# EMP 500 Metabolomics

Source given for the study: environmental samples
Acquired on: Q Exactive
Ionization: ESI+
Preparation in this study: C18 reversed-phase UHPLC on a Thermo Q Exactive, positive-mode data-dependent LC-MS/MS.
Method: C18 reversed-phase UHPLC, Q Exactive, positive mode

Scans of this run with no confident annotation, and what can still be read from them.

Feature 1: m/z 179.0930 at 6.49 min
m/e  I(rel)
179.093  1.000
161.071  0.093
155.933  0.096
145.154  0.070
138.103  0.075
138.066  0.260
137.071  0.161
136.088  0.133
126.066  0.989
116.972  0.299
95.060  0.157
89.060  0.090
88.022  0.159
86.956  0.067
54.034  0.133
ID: Tentative composition C8H11N4O+. The call may need more than this one scan.
Peak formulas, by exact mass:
- 54.034 = C3H4N+
- 95.060 = C5H7N2+ (loss of C3H4N2O)
- 126.066 = C5H8N3O+ (loss of C3H3N)
- 136.088 = C7H10N3+ (loss of HNCO)
- 137.071 = C7H9N2O+ (loss of CH2N2)
- 138.066 = C6H8N3O+ (loss of C2H3N)
- 179.093 = C8H11N4O+ precursor

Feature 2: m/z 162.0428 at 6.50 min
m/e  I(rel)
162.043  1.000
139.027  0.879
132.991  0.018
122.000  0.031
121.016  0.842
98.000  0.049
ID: Reads as calcium adduct ion (CaC2H10N4O2+).

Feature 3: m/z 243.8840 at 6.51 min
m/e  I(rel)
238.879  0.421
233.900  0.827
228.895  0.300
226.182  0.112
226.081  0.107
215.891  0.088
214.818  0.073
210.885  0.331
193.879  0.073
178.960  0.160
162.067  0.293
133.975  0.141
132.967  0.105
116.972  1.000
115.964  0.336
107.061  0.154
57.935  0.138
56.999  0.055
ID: Likely inorganic or metal-containing ion.
